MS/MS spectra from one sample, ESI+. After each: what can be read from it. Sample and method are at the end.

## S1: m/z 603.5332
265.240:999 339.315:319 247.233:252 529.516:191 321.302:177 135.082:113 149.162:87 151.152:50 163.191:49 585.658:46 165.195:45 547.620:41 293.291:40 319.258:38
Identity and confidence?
Best ion formula, uncertain: C39H71O4+. A better scan would help confirm this. Much of the strong signal is not assigned to this ion. tR 72.2 min.

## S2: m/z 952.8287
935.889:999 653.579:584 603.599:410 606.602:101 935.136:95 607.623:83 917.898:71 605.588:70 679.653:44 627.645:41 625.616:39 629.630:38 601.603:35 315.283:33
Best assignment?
Best ion formula, uncertain: C61H110NO6+. A better scan would help confirm this. tR 71.9 min.

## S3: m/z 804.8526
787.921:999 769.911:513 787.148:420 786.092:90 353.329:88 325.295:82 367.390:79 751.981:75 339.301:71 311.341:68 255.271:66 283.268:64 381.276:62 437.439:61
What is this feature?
Best ion formula, uncertain: C54H110NO2+. A better scan would help confirm this. Much of the strong signal is not assigned to this ion. tR 72.5 min.

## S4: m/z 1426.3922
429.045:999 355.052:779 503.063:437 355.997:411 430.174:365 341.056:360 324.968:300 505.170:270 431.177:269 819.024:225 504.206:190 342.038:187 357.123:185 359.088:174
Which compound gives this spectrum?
Reads as siloxane background ion. A better scan would help confirm this. tR 71.8 min.

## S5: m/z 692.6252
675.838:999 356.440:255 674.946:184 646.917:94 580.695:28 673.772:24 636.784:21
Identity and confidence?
Reads as inorganic or metal-containing ion. tR 73.1 min.

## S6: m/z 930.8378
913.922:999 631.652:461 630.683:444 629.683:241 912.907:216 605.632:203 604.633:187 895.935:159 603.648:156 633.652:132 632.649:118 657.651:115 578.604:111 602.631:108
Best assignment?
Best ion formula, uncertain: C59H110NO6+. The selected precursor is its M+2 isotope peak. tR 72.3 min.

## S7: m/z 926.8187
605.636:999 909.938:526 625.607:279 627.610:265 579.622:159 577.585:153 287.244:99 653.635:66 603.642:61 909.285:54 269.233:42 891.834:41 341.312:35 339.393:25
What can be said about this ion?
Best ion formula, uncertain: C59H108NO6+. tR 72.2 min.

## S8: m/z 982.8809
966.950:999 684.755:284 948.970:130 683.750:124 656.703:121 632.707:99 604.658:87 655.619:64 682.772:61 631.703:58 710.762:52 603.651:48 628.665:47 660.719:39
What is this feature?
Best ion formula, uncertain: C63H116NO6+. Much of the strong signal is not assigned to this ion. tR 73.0 min.

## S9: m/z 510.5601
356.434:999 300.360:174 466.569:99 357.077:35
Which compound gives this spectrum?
The ion is C34H72NO+. A better scan would help confirm this. Much of the strong signal is not assigned to this ion. tR 72.3 min.

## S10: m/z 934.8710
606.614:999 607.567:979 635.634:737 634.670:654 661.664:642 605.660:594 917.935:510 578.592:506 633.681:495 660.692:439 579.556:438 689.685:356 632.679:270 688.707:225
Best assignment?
Best ion formula, uncertain: C59H114NO6+. The selected precursor is its M+2 isotope peak. tR 73.4 min.

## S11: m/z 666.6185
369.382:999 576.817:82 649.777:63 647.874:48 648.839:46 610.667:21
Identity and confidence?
The ion is C45H80NO2+. A better scan would help confirm this. Much of the strong signal is not assigned to this ion. tR 73.3 min.

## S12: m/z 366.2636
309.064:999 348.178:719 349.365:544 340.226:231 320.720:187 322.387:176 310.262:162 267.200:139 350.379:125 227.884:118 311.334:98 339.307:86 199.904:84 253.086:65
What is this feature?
Best ion formula, uncertain: C21H36NO4+. Much of the strong signal is not assigned to this ion. tR 73.7 min.

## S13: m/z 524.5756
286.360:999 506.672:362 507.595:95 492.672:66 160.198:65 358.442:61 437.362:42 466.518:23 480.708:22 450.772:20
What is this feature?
The ion is C35H74NO+. A better scan would help confirm this. tR 72.9 min.

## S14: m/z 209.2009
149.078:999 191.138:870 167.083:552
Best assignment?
The ion is C13H25N2+. A better scan would help confirm this. Much of the strong signal is not assigned to this ion. tR 72.0 min.

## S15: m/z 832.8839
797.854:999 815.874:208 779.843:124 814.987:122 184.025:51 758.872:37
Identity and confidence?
Best ion formula, uncertain: C56H114NO2+. A better scan would help confirm this. tR 73.1 min.

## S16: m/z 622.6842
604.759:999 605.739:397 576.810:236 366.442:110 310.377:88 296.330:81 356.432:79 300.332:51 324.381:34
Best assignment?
Best ion formula, uncertain: C42H88NO+. A better scan would help confirm this. tR 73.0 min.

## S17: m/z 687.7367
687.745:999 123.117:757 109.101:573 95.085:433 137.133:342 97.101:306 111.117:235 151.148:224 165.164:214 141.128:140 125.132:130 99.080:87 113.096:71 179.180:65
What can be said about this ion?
Ranked ion formulas (unconfirmed): C48H95O+ 0.73. The first would be C48H94O as [M+H]+. Assuming C48H95O+: peaks explained: 179.180 C13H23+, 165.164 C12H21+, 151.148 C11H19+, 141.128 C9H17O+, 137.133 C10H17+, 125.132 C9H17+, 123.117 C9H15+, 113.096 C7H13O+, 111.117 C8H15+, 109.101 C8H13+, 99.080 C6H11O+, 97.101 C7H13+, 95.085 C7H11+. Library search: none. tR 72.7 min.

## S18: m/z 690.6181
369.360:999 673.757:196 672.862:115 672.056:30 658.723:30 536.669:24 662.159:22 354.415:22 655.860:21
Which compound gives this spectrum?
Best ion formula, uncertain: C47H80NO2+. tR 72.8 min.

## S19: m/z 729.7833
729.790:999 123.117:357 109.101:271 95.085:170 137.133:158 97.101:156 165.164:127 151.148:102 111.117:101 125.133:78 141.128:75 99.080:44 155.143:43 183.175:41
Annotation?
Ranked ion formulas (unconfirmed): C51H101O+ 0.87. The first would be C51H100O as [M+H]+. Assuming C51H101O+: fragments: 183.175 C12H23O+, 165.164 C12H21+, 155.143 C10H19O+, 151.148 C11H19+, 141.128 C9H17O+, 137.133 C10H17+, 125.133 C9H17+, 123.117 C9H15+, 111.117 C8H15+, 109.101 C8H13+, 99.080 C6H11O+, 97.101 C7H13+, 95.085 C7H11+. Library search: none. tR 73.5 min.

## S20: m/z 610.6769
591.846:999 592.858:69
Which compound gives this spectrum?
Reads as inorganic or metal-containing ion. tR 72.7 min.

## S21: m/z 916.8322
617.590:999[C41H77O3+] 603.592:566 899.934:382 631.627:235 589.576:193 643.628:121[C43H81NO2+•] 591.565:111 645.627:100 615.624:78 577.599:72 605.604:53 629.616:52 619.599:50 881.862:47
Identity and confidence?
Best ion formula, uncertain: C58H110NO6+. Likely class: Glycerolipids. tR 72.5 min.

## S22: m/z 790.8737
790.875:999[precursor] 534.599:136[C37H76N+] 535.601:51 772.865:43[C54H110N+ loss of H2O] 773.869:24 538.593:11[C36H76NO+] 562.630:10[C39H80N+] 520.583:8[C36H74N+] 296.332:8[C20H42N+] 506.566:8[C35H72N+]
Identity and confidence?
[M+H]+ of C54H111NO; a weak lead is N,N-dioctadecyloctadecan-1-amine oxide, CCCCCCCCCCCCCCCCCC[N+]([O-])(CCCCCCCCCCCCCCCCCC)CCCCCCCCCCCCCCCCCC or something close to it. tR 73.6 min.
Ranked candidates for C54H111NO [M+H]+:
  N,N-dioctadecyloctadecan-1-amine oxide, CCCCCCCCCCCCCCCCCC[N+]([O-])(CCCCCCCCCCCCCCCCCC)CCCCCCCCCCCCCCCCCC, p=60%
  something else, p=40%

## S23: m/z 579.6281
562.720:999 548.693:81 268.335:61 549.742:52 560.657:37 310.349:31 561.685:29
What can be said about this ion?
Reads as inorganic or metal-containing ion. tR 72.6 min.

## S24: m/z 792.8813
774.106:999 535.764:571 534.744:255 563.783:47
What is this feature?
Best ion formula, uncertain: C54H112NO+. The selected precursor is its M+2 isotope peak. tR 73.6 min.

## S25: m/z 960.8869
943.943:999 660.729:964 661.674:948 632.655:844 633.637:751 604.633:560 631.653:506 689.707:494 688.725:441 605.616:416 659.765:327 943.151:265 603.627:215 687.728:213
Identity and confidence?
Best ion formula, uncertain: C61H116NO6+. The selected precursor is its M+2 isotope peak. tR 73.4 min.

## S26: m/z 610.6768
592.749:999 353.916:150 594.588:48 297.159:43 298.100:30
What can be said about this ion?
Reads as inorganic or metal-containing ion. tR 71.7 min.

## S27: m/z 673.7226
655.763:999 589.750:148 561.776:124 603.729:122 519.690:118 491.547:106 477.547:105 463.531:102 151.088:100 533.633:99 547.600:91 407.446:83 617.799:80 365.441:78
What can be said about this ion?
Reads as inorganic or metal-containing ion. tR 72.3 min.

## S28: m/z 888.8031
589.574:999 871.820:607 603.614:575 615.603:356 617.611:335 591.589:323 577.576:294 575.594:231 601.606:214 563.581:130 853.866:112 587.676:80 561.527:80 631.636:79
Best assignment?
The ion is C56H106NO6+. A better scan would help confirm this. tR 72.0 min.

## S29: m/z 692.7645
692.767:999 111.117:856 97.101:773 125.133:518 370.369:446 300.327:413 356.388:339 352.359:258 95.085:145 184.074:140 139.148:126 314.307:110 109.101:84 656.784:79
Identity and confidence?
Reads as inorganic or metal-containing ion. A better scan would help confirm this. tR 71.9 min.

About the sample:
Organism or sample type: Homo sapiens
Instrument: LTQ Orbitrap Velos
Study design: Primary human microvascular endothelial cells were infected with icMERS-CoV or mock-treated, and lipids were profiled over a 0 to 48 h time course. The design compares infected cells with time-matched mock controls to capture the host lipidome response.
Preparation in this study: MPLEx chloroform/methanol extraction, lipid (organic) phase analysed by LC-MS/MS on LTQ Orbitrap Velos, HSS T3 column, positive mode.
Run details: treatment: mock infection; extract: MPLEx chloroform phase (lipids); material: primary human microvascular endothelial cells; time: 0 h; method: lipidomics, positive mode, HSS T3 column, LTQ Orbitrap Velos
Project: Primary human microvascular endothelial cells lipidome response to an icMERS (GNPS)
